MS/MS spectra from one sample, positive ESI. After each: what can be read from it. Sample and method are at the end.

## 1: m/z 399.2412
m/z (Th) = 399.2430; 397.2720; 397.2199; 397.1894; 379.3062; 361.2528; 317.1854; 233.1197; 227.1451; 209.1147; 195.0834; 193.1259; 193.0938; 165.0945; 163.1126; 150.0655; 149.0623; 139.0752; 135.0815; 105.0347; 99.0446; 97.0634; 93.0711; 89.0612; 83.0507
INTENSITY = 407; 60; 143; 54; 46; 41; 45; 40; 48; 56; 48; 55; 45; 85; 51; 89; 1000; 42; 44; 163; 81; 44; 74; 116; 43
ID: By mass alone: 93.0711 C7H9+, 89.0612 C4H9O2+. No formula scored well. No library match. Eluted at 4.5 min.

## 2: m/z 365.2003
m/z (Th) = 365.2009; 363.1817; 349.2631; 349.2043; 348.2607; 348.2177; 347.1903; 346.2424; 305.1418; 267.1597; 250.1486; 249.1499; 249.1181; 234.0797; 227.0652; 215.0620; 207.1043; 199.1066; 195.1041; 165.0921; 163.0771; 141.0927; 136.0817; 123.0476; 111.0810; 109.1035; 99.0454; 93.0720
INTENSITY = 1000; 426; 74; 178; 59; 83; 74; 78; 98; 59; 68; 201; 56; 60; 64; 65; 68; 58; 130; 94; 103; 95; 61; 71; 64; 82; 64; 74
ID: Best ion formula, uncertain: C20H29O6+. This spectrum alone may not be enough to confirm it. Eluted at 4.2 min.

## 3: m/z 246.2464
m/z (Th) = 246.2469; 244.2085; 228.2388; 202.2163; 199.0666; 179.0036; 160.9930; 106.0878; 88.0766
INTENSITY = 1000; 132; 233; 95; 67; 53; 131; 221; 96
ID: By mass alone: 106.0878 C4H12NO2+, 88.0766 C4H10NO+. No formula scored well. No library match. Eluted at 4.5 min.

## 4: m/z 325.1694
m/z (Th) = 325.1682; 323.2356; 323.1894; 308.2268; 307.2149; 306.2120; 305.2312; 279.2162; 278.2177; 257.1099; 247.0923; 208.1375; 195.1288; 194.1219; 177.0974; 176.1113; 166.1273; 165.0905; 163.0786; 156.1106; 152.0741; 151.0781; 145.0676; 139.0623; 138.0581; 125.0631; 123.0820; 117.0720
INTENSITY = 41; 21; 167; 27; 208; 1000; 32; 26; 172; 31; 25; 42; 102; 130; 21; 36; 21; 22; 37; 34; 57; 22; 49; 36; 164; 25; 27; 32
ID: Best ion formula, uncertain: C20H22FN2O+. This scan alone may not settle the call. Eluted at 4.2 min.

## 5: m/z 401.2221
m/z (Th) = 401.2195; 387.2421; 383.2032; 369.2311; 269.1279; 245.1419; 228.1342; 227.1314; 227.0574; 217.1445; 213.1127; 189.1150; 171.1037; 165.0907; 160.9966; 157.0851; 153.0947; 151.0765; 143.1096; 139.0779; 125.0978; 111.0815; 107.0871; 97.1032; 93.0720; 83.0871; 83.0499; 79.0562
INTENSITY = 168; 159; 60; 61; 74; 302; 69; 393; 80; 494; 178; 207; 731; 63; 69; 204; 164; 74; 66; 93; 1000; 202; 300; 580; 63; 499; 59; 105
annotation = C20H33O8+ precursor; -; C20H31O7+; -; -; -; -; -; C10H11O6+; C11H21O4+; C11H17O4+; -; C9H15O3+; C10H13O2+; -; C8H13O3+; -; C9H11O2+; -; -; C8H13O+; C7H11O+; C8H11+; C7H13+; -; C6H11+; C5H7O+; C6H7+
ID: Best ion formula, uncertain: C20H33O8+. Eluted at 4.6 min.

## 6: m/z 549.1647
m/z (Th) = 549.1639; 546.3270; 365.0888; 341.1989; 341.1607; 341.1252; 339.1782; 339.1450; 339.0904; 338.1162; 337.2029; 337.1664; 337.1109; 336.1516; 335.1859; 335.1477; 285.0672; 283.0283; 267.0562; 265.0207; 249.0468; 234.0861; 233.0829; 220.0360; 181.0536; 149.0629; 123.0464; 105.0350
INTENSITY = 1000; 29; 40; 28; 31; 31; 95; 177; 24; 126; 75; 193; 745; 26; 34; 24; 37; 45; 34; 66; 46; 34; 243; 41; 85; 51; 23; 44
annotation = C24H30NaO13+ precursor; -; -; -; -; -; -; -; -; -; -; -; -; -; -; -; -; -; -; C8H9O10+; C5H13O11+; -; C13H13O4+; -; -; -; -; C7H5O+
ID: Best ion formula, uncertain: C24H30NaO13+. Another ion of the same compound would help confirm this. Eluted at 3.8 min.

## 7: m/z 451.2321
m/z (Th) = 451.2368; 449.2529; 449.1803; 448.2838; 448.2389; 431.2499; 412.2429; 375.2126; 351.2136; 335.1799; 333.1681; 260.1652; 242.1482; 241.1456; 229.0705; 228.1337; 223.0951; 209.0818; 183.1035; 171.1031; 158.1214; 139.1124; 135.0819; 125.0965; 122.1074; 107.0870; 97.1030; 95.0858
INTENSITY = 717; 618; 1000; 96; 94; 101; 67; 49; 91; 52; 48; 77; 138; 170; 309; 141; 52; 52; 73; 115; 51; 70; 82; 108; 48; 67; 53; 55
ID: By mass alone: 107.0870 C8H11+, 97.1030 C7H13+. No formula scored well. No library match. Eluted at 5.1 min.

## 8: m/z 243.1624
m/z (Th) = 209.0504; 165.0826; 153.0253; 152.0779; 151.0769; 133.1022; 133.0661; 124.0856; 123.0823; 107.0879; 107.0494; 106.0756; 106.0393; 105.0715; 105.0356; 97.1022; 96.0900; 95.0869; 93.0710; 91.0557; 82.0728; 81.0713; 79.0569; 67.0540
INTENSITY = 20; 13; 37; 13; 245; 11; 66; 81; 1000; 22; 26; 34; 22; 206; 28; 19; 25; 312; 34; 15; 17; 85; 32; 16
annotation = -; -; -; -; -; -; C9H9O+; -; C8H11O+; -; -; -; -; C8H9+; -; -; -; C7H11+; -; -; -; C6H9+; -; -
ID: Ion C13H23O4+, likely [M+H]+ of C13H22O4; structure open. Eluted at 4.6 min.

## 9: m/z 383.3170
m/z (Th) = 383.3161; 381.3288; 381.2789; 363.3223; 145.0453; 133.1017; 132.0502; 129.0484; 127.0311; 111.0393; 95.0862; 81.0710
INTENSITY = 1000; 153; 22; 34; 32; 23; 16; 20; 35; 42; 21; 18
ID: By mass alone: 95.0862 C7H11+, 81.0710 C6H9+. No formula scored well. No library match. Eluted at 7.9 min.

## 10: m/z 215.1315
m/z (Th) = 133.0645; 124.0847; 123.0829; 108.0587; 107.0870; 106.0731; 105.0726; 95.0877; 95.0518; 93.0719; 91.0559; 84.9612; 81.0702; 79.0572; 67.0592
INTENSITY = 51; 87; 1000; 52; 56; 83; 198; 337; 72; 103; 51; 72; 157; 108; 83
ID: By mass alone: 107.0870 C8H11+, 93.0719 C7H9+. No formula scored well. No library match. Eluted at 4.0 min.

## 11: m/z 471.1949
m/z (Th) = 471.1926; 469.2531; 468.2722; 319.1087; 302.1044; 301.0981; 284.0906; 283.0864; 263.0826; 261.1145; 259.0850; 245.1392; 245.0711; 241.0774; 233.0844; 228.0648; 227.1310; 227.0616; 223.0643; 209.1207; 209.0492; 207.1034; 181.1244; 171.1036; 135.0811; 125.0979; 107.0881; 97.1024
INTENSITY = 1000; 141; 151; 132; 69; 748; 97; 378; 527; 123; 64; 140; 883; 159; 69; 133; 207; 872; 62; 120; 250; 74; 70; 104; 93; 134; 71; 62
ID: By mass alone: 125.0979 C8H13O+, 97.1024 C7H13+. Formula candidates: C25H31N2O5S+ (score 0.08, explains 92%). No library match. Eluted at 4.9 min.

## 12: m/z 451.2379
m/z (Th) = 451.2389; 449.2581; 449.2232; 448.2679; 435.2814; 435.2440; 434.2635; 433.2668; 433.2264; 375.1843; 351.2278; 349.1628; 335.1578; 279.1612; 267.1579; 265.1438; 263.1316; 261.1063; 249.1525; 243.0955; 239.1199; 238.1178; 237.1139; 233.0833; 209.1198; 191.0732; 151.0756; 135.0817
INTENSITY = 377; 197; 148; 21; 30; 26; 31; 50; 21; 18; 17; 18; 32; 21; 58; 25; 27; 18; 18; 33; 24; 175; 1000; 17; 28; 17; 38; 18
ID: Formula candidates: C23H36N2O5P+ (score 0.18, explains 77%); C22H35N4O4S+ (score 0.09, explains 77%). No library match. Eluted at 4.0 min.

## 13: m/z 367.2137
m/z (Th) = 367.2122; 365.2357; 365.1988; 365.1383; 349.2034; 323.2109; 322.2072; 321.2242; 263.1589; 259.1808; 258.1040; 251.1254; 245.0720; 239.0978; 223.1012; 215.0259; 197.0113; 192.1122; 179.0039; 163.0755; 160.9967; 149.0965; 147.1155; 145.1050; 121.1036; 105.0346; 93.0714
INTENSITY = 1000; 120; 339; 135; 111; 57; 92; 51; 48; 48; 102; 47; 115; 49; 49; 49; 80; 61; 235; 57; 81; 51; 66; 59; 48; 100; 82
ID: Mass differences fit H2O to 349.2034. By mass alone: 93.0714 C7H9+. No formula scored well. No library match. Eluted at 4.5 min.

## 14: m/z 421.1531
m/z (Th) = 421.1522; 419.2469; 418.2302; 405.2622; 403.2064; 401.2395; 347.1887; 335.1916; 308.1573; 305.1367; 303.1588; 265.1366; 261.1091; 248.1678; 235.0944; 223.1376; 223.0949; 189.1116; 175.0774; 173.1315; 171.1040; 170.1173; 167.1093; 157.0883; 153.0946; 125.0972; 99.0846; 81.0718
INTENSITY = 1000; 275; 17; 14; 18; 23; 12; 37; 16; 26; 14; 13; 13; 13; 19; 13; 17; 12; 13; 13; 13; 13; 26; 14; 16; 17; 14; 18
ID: Best ion formula, uncertain: C19H26NaO9+. Another ion of the same compound would help confirm this. Eluted at 4.5 min.

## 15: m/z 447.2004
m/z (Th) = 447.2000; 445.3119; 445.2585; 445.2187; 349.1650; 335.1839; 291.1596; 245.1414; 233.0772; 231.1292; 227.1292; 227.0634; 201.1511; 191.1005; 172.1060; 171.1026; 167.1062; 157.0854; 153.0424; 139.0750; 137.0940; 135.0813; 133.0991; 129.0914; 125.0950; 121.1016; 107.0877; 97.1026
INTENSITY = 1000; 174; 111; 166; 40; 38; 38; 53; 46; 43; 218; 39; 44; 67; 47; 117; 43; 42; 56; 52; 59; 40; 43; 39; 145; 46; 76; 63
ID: By mass alone: 97.1026 C7H13+. No formula scored well. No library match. Eluted at 5.5 min.

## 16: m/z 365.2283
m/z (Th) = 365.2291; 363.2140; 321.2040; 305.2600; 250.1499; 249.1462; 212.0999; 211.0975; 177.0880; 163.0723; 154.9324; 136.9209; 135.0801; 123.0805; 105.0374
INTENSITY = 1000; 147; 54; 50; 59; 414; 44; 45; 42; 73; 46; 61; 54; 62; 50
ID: Formula candidates: C16H33N2O7+ (score 0.19, explains 70%). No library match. Eluted at 5.9 min.

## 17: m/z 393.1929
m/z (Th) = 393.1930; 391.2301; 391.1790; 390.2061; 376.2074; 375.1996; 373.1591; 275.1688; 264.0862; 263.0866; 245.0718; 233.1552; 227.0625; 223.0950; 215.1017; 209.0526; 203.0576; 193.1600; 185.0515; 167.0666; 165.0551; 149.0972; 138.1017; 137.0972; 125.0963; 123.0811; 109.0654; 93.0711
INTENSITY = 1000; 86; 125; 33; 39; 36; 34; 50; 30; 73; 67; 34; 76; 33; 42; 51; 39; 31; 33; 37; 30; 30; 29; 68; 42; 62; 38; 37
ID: By mass alone: 93.0711 C7H9+. No formula scored well. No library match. Eluted at 3.6 min.

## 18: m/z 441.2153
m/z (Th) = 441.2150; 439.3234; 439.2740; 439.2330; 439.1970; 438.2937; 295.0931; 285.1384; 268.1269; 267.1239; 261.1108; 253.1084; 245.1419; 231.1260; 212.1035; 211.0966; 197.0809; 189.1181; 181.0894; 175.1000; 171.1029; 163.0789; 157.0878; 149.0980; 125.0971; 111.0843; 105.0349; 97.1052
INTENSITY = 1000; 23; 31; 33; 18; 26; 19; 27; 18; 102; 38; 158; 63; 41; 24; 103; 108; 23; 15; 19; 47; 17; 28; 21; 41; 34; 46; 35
annotation = C20H34NaO9+ precursor; -; -; -; -; -; -; -; -; -; C13H18NaO4+; C13H17O5+; -; -; -; -; -; -; -; -; C9H15O3+; -; C8H13O3+; C10H13O+; C8H13O+; -; C7H5O+; -
ID: Best ion formula, uncertain: C20H34NaO9+. This scan alone may not settle the call. Eluted at 4.6 min.

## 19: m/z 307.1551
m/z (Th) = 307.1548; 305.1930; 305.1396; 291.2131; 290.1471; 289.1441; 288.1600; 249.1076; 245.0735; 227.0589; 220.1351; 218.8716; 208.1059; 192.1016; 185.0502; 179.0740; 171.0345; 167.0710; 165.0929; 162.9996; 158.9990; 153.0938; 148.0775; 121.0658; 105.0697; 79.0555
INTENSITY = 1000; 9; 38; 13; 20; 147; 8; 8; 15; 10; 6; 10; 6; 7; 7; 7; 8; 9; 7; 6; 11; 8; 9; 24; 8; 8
annotation = C17H23O5+ precursor; -; -; -; -; C17H21O4+; -; -; -; -; -; -; -; -; -; -; -; C9H11O3+; C10H13O2+; -; -; -; -; C8H9O+; C8H9+; C6H7+
ID: Best ion formula, uncertain: C17H23O5+. Eluted at 3.6 min.

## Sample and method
Organism or sample type: Homo sapiens
Instrument: maXis
Clinical group: pregnant
Material: rectal swab
Method: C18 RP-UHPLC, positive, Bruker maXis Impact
Treatment: after probiotic supplement
Dataset: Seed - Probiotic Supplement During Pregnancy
